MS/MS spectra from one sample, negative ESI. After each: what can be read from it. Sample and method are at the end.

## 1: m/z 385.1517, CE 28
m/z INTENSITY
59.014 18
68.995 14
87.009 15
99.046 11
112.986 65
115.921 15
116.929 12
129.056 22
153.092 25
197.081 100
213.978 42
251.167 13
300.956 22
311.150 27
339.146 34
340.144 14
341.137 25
Losses from the precursor: CH2O2 to 339.146. Low-mass fragments fit 129.056 C6H9O3-, 99.046 C5H7O2-, 87.009 C3H3O3-, 59.014 C2H3O2-. The spectrum may be mixed. RT 2.5 min.

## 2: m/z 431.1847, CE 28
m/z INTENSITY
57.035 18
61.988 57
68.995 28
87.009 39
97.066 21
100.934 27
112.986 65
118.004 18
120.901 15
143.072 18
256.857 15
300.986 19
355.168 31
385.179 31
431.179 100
Losses from the precursor: CH2O2 to 385.179. Low-mass fragments fit 97.066 C6H9O-, 87.009 C3H3O3-, 57.035 C3H5O-. RT 2.6 min.

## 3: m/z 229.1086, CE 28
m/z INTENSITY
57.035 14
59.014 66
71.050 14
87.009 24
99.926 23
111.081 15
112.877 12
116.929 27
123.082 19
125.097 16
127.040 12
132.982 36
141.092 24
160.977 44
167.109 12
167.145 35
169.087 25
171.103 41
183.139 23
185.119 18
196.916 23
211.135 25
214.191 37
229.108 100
Ion formula probably C11H17O5-. Estimated probability 0.83. The spectrum may be mixed. RT 2.6 min.
Fragment ions: 57.035 = C3H5O-; 59.014 = C2H3O2-; 71.050 = C4H7O-; 87.009 = C3H3O3-; 111.081 = C7H11O-; 123.082 = C8H11O-; 125.097 = C8H13O-; 127.040 = C6H7O3-; 141.092 = C8H13O2- (C3H4O3 lost); 167.109 = C10H15O2- (CH2O3 lost); 169.087 = C9H13O3- (C2H4O2 lost); 171.103 = C9H15O3- (C2H2O2 lost); 185.119 = C10H17O3- (CO2 lost); 229.108 = C11H17O5- (precursor)

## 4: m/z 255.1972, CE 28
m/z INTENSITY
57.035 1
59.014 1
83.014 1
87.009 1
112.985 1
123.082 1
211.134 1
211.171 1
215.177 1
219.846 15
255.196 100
Low-mass fragments fit 123.082 C8H11O-, 87.009 C3H3O3-, 59.014 C2H3O2-, 57.035 C3H5O-. RT 2.6 min.

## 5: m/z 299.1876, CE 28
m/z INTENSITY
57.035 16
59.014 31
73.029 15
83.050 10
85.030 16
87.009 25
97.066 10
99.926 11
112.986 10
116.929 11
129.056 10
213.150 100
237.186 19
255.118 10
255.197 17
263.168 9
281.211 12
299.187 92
Ion formula probably C16H27O5-. Estimated probability 0.80. The spectrum may be mixed. RT 2.6 min.
Fragment ions: 57.035 = C3H5O-; 59.014 = C2H3O2-; 73.029 = C3H5O2-; 83.050 = C5H7O-; 85.030 = C4H5O2-; 87.009 = C3H3O3-; 97.066 = C6H9O-; 129.056 = C6H9O3-; 213.150 = C12H21O3- (C4H6O2 lost); 237.186 = C15H25O2- (CH2O3 lost); 255.197 = C15H27O3- (CO2 lost); 299.187 = C16H27O5- (precursor)

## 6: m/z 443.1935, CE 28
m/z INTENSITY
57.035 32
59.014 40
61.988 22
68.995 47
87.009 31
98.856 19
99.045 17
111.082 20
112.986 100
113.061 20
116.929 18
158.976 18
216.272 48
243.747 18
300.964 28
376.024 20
Low-mass fragments fit 113.061 C6H9O2-, 111.082 C7H11O-, 99.045 C5H7O2-, 87.009 C3H3O3-, 59.014 C2H3O2-, 57.035 C3H5O-. The spectrum may be mixed. RT 2.6 min.

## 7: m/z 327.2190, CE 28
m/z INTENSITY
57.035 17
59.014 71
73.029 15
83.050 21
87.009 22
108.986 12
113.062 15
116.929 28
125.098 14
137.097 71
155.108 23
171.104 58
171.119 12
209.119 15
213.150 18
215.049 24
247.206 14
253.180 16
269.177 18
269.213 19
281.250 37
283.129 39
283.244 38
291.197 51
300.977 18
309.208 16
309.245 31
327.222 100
Losses from the precursor: H2O to 309.208, 2 H2O to 291.197. Low-mass fragments fit 155.108 C9H15O2-, 137.097 C9H13O-, 125.098 C8H13O-, 113.062 C6H9O2-, 87.009 C3H3O3-, 83.050 C5H7O-, 73.029 C3H5O2-, 59.014 C2H3O2-, 57.035 C3H5O-. RT 2.6 min.

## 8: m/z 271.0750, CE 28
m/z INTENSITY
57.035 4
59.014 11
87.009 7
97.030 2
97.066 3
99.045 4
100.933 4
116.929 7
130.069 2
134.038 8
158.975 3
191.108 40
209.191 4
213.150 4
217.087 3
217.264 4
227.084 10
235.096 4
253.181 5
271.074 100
Tentative formulas, best first: C13H16ClO4- 0.53; C12H16O5P- 0.23. The first would be C13H17ClO4 as [M-H]-. Assuming C13H16ClO4-: assigned ions: 227.084 C12H16ClO2-, 217.087 C13H13O3-, 191.108 C12H15O2-, 99.045 C5H7O2-, 97.066 C6H9O-, 97.030 C5H5O2-, 87.009 C3H3O3-, 59.014 C2H3O2-, 57.035 C3H5O-. The spectrum may be mixed. RT 2.6 min.

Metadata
Organism: Mus musculus
Acquired on: Thermo Q Exactive HF hybrid Orbitrap
Preparation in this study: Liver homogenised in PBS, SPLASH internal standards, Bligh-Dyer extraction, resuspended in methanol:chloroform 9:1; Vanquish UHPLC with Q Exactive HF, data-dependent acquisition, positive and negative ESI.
Material: liver
Medium: standard chow diet
Data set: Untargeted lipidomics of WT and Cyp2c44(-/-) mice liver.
